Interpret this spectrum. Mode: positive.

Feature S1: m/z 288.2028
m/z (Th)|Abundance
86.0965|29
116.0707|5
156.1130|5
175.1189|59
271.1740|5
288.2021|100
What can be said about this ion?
Likely isoleucylarginine, CCC(C)C(N)C(=O)NC(CCCN=C(N)N)C(=O)O or a close isomer (C12H25N5O3, [M+H]+). It comes off at 6.1 min.
Candidates for C12H25N5O3 [M+H]+, with the chance of each: isoleucylarginine, CCC(C)C(N)C(=O)NC(CCCN=C(N)N)C(=O)O, p=43%; LR dipeptide, CC(C)CC(N)C(=O)NC(CCCN=C(N)N)C(=O)O, p=12%; CNC(C(=O)NC(CCCN=C(N)N)C(=O)O)C(C)C, p=3%; none of these, p=42%
Peaks: 86.0965 = C5H12N+; 116.0707 = C5H10NO2+; 156.1130 = C7H14N3O+; 175.1189 = C6H15N4O2+; 288.2021 = precursor

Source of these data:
Organism: Homo sapiens
Mass spectrometer: Q Exactive
Method: HILIC positive DDA Q Exactive
Material: sputum
Clinical group: cystic fibrosis
Extract: methanol, then water/methanol 4:1
Aspergillus reads: absent
Treatment: tobramycin
Study: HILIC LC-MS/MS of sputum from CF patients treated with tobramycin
